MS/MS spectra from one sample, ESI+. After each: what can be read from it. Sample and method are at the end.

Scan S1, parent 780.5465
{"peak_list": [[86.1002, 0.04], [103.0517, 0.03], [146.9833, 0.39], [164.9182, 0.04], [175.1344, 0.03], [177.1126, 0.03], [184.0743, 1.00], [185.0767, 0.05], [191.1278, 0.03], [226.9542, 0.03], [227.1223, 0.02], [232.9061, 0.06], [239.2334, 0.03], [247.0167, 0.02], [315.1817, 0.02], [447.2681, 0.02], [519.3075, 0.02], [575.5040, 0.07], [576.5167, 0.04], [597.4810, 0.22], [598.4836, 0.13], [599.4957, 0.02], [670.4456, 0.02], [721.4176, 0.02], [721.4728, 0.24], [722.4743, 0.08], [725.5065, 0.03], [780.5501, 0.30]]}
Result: Best ion formula, uncertain: C42H80NNaO8P+. Class: Glycerophospholipids. Confidence 0.62. Retention 9.9 min.
Peak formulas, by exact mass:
575.5040: C37H67O4+
780.5501: C42H80NNaO8P+ precursor

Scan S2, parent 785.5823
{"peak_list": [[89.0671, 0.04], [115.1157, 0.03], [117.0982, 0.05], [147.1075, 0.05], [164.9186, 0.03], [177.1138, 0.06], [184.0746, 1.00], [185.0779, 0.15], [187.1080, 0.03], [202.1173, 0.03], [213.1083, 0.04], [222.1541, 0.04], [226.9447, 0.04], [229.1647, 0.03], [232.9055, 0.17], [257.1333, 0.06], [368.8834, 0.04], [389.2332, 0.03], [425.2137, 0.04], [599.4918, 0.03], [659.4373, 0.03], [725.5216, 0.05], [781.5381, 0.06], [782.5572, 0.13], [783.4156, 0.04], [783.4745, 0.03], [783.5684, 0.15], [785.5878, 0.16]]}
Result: Best ion formula, uncertain: C44H83NO8P+. The selected precursor is its M+1 isotope peak. Retention 9.9 min.

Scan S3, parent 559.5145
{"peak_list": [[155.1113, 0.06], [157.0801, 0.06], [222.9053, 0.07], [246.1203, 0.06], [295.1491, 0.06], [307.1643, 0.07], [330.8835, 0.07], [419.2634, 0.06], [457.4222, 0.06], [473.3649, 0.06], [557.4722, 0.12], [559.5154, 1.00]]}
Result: The ion is C34H68N2NaO2+. This ion alone may not settle the call. Retention 10.0 min.

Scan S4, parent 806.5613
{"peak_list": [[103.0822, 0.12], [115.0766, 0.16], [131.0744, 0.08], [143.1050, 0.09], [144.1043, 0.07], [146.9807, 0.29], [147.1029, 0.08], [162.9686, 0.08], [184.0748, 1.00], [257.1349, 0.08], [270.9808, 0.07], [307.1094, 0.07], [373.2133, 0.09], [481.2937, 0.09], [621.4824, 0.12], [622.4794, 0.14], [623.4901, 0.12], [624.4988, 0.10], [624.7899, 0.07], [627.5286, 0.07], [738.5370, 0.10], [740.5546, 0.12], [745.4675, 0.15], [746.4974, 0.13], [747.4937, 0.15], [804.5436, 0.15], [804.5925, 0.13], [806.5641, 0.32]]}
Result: The ion is C46H81NO8P+. A better scan would help confirm this. Retention 10.0 min.

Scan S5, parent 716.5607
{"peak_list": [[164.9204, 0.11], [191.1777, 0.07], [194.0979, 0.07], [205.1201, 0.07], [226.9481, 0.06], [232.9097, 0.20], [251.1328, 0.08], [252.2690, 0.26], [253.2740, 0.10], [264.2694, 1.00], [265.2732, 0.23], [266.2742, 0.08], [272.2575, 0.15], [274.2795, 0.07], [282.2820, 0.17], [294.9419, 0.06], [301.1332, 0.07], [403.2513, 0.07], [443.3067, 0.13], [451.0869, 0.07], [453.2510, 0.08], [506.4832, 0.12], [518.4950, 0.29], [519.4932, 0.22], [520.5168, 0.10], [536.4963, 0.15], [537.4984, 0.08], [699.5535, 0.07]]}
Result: Best ion formula, uncertain: C40H78NO9+. Confidence 0.59. Retention 10.3 min.
Peak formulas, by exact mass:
252.2690: C17H34N+
264.2694: C18H34N+
518.4950: C34H64NO2+
519.4932: C38H63+
536.4963: C38H64O+•

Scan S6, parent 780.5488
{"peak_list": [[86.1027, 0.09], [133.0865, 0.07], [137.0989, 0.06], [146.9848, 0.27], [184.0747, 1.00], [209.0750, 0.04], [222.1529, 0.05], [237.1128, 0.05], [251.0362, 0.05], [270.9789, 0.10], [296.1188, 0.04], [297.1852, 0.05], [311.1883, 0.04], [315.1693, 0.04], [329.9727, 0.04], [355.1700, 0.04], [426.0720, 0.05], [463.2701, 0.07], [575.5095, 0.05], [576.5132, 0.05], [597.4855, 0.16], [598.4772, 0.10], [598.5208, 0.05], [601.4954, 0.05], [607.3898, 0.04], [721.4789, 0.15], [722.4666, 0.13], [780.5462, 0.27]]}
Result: The ion is C44H79NO8P+. Retention 10.4 min.

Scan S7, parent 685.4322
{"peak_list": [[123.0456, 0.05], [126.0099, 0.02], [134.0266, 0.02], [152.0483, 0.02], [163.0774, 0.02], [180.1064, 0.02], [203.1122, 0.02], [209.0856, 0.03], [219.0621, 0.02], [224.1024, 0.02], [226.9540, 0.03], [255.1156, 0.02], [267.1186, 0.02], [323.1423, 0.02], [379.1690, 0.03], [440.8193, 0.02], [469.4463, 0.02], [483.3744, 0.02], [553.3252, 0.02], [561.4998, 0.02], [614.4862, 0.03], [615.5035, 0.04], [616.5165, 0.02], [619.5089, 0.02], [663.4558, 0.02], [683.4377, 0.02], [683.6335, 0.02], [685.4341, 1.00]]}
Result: Best ion formula, uncertain: C42H63NaO4P+. This ion alone may not settle the call. Retention 11.9 min.

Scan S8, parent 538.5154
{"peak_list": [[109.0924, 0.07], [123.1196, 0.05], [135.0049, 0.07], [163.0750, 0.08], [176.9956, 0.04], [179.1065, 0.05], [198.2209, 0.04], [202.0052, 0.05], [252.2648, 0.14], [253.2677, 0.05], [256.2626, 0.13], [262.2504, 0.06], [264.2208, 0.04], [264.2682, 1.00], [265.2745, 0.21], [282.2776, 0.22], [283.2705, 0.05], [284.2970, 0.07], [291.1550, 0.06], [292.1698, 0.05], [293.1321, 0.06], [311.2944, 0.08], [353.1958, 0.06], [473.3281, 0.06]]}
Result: Tentatively the lipid Cer 34:1;O2 (C34H67NO3, [M+H]+). A better scan would help confirm this. Confidence 0.54. Retention 12.0 min.
Peak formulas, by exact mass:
179.1065: C11H15O2+
264.2682: C18H34N+
311.2944: C20H39O2+

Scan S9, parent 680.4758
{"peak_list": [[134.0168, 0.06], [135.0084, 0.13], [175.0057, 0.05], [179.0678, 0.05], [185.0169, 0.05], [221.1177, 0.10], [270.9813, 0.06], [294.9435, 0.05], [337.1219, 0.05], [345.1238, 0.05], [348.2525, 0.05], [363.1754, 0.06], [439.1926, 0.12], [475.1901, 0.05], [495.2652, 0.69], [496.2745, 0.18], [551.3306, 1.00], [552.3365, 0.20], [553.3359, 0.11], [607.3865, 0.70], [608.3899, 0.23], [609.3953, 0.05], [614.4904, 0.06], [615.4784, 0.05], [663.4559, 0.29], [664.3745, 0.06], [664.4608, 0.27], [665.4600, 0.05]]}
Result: [M+NH4]+ of C42H63O4P, probably Tris(2,4-di-tert-butylphenyl)phosphate, CC(C)(C)c1ccc(OP(=O)(Oc2ccc(C(C)(C)C)cc2C(C)(C)C)Oc2ccc(C(C)(C)C)cc2C(C)(C)C)c(C(C)(C)C)c1. Class: Organic phosphoric acids and derivatives. Confidence 0.77. Retention 12.0 min.
Peak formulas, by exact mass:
363.1754: C27H23O+
495.2652: C30H40O4P+
496.2745: C30H41O4P+•
551.3306: C34H48O4P+
663.4559: C42H64O4P+ loss of NH3
664.4608: C42H65O4P+•
Ranked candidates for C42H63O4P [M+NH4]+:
Tris(2,4-di-tert-butylphenyl)phosphate, CC(C)(C)c1ccc(OP(=O)(Oc2ccc(C(C)(C)C)cc2C(C)(C)C)Oc2ccc(C(C)(C)C)cc2C(C)(C)C)c(C(C)(C)C)c1 0.77
not listed 0.23

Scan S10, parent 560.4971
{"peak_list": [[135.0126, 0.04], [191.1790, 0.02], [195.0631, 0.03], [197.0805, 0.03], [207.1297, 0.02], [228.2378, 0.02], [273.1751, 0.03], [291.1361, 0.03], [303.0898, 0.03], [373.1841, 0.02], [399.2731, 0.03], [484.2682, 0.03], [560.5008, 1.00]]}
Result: The ion is C34H67NNaO3+. This ion alone may not settle the call. Retention 12.0 min.

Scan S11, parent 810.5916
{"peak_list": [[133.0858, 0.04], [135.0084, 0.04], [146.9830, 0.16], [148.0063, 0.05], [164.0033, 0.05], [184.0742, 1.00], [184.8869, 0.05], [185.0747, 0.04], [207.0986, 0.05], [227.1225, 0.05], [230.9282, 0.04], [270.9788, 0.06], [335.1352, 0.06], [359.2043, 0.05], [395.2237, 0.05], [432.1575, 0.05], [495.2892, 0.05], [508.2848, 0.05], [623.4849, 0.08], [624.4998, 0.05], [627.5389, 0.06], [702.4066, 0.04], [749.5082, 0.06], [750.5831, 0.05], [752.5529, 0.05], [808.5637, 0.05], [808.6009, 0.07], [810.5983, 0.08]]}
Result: Ion C46H85NO8P+, likely [M+H]+ of C46H84NO8P; structure open. Class: Glycerophospholipids. A better scan would help confirm this. Confidence 0.86. Retention 13.1 min.
Peak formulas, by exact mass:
184.0742: C5H15NO4P+
495.2892: C27H44O6P+
810.5983: C46H85NO8P+ precursor

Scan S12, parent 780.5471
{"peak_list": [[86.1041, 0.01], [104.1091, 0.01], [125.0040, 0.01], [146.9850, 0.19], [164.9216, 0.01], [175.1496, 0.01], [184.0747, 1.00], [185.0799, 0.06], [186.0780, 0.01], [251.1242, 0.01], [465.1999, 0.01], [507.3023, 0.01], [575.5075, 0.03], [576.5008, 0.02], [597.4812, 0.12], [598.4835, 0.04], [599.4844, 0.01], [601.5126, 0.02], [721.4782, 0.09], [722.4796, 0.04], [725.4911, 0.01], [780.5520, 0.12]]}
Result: The ion is C44H79NO8P+. A better scan would help confirm this. Retention 13.2 min.

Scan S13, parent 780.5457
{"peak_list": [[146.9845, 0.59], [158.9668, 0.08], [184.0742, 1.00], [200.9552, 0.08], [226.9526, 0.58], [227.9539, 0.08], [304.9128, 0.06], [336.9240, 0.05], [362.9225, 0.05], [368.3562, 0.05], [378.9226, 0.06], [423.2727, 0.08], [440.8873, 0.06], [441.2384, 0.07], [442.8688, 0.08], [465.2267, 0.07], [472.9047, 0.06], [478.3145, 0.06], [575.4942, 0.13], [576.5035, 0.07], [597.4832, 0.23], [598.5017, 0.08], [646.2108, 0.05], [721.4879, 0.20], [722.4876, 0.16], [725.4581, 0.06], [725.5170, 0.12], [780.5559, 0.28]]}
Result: Best ion formula, uncertain: C42H80NNaO8P+. Class: Glycerophospholipids. Confidence 0.89. Retention 13.3 min.
Peak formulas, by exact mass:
146.9845: C4H4O4P+
441.2384: C21H39NaO6P+
722.4876: C39H72NaO8P+•
780.5559: C42H80NNaO8P+ precursor

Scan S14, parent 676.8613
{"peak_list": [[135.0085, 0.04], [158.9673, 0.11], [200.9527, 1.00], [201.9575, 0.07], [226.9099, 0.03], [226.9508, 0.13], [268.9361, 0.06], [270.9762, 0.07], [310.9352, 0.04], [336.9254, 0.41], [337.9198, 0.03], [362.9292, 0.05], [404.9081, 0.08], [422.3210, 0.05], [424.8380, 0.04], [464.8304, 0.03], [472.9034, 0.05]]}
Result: Likely inorganic or metal-containing ion. Confidence 0.80. Retention 13.3 min.

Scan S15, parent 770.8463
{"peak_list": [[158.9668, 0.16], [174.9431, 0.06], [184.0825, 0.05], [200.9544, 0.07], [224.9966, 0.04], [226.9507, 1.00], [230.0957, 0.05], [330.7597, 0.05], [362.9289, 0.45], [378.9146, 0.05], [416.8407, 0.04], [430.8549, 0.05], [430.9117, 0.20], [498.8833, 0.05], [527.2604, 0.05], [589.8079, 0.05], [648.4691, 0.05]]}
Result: Reads as salt cluster ion (C11H7O18F6Na10+). A better scan would help confirm this. Confidence 0.88. Retention 13.3 min.

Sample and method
Species: Mus musculus
Mass spectrometer: maXis 4G
Study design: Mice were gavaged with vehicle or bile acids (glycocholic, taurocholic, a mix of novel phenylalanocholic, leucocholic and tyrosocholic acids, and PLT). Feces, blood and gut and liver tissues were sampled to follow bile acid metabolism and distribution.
Material: colon
Extract: methanol-water (7:3)
Treatment: PLT bile acid gavage
Dataset: Bile acids gavage experiment
